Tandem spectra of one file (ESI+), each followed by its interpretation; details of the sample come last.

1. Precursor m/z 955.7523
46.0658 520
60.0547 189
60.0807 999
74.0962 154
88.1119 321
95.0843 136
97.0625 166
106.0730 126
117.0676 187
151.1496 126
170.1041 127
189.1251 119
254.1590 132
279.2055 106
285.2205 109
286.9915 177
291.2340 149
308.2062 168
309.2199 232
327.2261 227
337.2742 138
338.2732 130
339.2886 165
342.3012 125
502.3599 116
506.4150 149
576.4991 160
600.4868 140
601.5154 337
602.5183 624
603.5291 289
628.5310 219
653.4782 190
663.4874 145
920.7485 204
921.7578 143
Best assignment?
Fragments with one fitting formula: 88.1119 C5H14N+, 74.0962 C4H12N+, 60.0807 C3H10N+, 46.0658 C2H8N+. Formula: undetermined. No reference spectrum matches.

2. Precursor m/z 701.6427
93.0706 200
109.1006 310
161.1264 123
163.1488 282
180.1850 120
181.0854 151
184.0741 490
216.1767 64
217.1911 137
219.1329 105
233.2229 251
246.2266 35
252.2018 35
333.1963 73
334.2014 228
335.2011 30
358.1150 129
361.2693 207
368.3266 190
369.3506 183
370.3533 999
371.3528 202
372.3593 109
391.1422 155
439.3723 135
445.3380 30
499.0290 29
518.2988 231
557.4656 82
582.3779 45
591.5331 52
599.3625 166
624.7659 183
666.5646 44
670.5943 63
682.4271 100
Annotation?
Fragments with one fitting formula: 163.1488 C12H19+, 109.1006 C8H13+, 93.0706 C7H9+. Tentative formulas, best first: C41H85N2O6+, score 0.09. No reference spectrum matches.

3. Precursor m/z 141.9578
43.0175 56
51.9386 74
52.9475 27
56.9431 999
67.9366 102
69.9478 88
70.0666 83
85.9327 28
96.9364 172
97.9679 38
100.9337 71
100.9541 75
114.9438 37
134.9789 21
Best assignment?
Likely inorganic or metal-containing ion.

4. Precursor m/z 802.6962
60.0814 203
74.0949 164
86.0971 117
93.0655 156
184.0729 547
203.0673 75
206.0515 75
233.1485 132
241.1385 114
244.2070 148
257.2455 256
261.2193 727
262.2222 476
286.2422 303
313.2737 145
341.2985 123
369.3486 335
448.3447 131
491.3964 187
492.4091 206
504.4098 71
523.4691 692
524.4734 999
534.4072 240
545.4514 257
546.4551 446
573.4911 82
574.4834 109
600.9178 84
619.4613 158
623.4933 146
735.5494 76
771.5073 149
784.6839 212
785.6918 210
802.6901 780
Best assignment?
Precursor loses H2O to 784.6839. Fragments with one fitting formula: 86.0971 C5H12N+, 60.0814 C3H10N+. Formula: undetermined. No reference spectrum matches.

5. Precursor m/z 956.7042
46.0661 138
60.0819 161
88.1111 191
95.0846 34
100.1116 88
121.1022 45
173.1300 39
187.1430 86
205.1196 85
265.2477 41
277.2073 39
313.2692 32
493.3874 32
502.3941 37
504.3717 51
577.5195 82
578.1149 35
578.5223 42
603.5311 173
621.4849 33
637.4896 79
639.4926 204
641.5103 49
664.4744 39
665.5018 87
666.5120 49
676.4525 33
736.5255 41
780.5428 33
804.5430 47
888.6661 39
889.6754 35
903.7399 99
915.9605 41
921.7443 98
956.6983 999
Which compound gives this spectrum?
Fragments with one fitting formula: 121.1022 C9H13+, 100.1116 C6H14N+, 88.1111 C5H14N+, 46.0661 C2H8N+. Formula: undetermined. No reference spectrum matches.

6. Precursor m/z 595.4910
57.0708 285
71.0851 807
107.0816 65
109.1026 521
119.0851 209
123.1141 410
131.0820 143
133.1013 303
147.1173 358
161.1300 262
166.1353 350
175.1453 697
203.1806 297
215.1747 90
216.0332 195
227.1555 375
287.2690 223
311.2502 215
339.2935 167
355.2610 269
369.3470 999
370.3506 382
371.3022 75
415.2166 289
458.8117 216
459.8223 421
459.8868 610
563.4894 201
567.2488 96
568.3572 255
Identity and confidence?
Fragments with one fitting formula: 147.1173 C11H15+, 133.1013 C10H13+, 119.0851 C9H11+, 71.0851 C5H11+, 57.0708 C4H9+. Formula: undetermined. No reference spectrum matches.

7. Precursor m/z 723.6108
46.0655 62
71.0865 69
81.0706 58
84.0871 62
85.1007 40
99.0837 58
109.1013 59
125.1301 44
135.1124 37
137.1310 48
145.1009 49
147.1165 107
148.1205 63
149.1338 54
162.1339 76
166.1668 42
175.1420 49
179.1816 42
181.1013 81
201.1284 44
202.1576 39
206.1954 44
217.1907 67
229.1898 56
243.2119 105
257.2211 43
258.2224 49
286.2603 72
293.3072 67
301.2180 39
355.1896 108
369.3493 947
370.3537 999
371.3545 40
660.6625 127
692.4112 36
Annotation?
Fragments with one fitting formula: 147.1165 C11H15+, 109.1013 C8H13+, 81.0706 C6H9+, 71.0865 C5H11+, 46.0655 C2H8N+. Formula: undetermined. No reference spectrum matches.

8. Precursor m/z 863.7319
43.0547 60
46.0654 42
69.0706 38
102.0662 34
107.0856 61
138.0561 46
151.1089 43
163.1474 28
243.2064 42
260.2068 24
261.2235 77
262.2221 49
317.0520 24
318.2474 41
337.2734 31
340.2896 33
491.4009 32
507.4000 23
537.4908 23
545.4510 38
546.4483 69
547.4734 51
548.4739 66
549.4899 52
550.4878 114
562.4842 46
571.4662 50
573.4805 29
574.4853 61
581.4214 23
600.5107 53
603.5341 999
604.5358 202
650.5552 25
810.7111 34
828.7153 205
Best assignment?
Fragments with one fitting formula: 107.0856 C8H11+, 43.0547 C3H7+. Formula: undetermined. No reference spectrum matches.

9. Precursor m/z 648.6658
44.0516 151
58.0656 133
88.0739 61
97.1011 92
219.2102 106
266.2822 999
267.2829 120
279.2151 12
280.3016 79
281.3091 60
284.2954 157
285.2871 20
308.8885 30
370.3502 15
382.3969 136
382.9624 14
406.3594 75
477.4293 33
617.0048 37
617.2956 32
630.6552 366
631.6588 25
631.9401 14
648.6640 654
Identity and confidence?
A weak lead: Cer 43:0;O2, C43H87NO3, [M+H-H2O]+.
Annotated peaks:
- 648.6640: C43H86NO2+ precursor
- 630.6552: C43H84NO+ loss of H2O
- 284.2954: C18H38NO+
- 280.3016: C19H38N+
- 266.2822: C18H36N+
- 219.2102: C16H27+
- 97.1011: C7H13+
- 58.0656: C3H8N+

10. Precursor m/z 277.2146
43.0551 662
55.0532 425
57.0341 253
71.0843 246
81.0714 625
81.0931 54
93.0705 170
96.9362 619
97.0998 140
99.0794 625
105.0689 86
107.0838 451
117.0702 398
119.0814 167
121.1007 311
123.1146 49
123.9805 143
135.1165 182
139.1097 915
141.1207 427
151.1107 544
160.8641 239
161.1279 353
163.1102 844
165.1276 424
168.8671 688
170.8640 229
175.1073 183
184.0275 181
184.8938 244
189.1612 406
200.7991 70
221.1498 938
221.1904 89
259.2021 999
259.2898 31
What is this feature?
Possibly a dimer of the ion at 139.1097. Precursor loses H2O to 259.2021. Fragments with one fitting formula: 135.1165 C10H15+, 121.1007 C9H13+, 117.0702 C9H9+, 97.0998 C7H13+, 71.0843 C5H11+, 57.0341 C3H5O+, 55.0532 C4H7+, 43.0551 C3H7+. Formula: undetermined. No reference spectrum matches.

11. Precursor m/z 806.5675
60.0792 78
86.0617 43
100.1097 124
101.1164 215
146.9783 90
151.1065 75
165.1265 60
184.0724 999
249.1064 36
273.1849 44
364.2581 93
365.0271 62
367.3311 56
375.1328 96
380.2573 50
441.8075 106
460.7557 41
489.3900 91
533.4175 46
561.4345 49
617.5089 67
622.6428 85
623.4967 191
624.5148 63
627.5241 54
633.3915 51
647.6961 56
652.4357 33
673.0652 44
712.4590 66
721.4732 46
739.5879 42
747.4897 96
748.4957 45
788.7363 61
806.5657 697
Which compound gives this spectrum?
Probably PC 38:6, C46H80NO8P, as [M+H]+.
Annotated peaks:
- 806.5657: C46H81NO8P+ precursor
- 747.4897: C43H72O8P+ loss of C3H9N
- 633.3915: C36H58O7P+ loss of C10H23NO
- 533.4175: C33H57O5+
- 489.3900: C31H53O4+
- 375.1328: C20H24O5P+
- 364.2581: C18H39NO4P+
- 273.1849: C18H25O2+
- 184.0724: C5H15NO4P+
- 165.1265: C11H17O+

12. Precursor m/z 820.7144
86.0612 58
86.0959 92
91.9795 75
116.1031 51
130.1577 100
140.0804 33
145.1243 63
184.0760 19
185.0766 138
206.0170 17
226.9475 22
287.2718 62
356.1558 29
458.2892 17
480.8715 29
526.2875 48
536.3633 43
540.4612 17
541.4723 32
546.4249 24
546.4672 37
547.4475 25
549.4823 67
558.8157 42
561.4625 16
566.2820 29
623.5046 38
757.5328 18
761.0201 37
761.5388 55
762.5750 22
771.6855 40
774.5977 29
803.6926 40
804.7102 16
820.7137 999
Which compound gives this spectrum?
Fragments with one fitting formula: 130.1577 C8H20N+, 86.0959 C5H12N+. Formula: undetermined. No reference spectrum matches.

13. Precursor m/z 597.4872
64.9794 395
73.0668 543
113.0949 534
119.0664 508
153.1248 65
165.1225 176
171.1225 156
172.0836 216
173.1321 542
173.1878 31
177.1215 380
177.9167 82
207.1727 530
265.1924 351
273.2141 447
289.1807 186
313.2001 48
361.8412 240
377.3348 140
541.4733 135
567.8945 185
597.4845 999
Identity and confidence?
Fragments with one fitting formula: 173.1321 C13H17+, 165.1225 C6H17N2O3+. Formula: undetermined. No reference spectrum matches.

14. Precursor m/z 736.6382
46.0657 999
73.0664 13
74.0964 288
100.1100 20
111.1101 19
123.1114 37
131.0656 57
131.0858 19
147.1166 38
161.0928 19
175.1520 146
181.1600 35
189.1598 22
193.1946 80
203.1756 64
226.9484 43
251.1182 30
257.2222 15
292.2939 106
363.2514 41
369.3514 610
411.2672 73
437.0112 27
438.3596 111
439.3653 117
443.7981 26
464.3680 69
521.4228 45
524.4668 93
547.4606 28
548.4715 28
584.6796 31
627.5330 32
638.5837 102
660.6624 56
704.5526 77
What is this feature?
Fragments with one fitting formula: 74.0964 C4H12N+, 46.0657 C2H8N+. Formula: undetermined. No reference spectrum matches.

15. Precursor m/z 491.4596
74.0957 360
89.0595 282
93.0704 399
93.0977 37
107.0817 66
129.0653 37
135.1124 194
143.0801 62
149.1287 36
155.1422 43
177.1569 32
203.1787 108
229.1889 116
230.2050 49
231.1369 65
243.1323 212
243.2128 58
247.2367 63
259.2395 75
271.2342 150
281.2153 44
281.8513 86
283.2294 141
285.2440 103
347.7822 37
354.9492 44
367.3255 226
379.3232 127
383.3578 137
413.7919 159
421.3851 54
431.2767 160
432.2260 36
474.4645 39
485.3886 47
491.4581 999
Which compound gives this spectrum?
Fragments with one fitting formula: 135.1124 C5H15N2O2+, 129.0653 C5H9N2O2+, 93.0704 C7H9+, 89.0595 C4H9O2+, 74.0957 C4H12N+. Commonly read as 89.0595 (polyethylene glycol unit), though other structures fit. Tentative formulas, best first: C31H59N2O2+, score 0.08. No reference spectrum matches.

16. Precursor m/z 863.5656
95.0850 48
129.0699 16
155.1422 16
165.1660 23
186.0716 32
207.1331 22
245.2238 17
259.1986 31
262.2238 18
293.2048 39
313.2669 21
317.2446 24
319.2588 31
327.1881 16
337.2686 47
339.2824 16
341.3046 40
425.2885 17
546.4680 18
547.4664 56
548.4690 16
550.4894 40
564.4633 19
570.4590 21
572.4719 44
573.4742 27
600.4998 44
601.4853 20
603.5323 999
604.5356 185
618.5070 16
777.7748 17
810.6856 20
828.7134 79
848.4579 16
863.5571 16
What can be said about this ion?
Likely formula C45H83O13P ([M+H]+, ion C45H84O13P+). Class: Glycerophospholipids.
Annotated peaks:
- 863.5571: C45H84O13P+ precursor
- 603.5323: C39H71O4+
- 341.3046: C21H41O3+
- 95.0850: C7H11+

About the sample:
Organism: Homo sapiens
Instrument: 6545 Q-TOF LC/MS
Project: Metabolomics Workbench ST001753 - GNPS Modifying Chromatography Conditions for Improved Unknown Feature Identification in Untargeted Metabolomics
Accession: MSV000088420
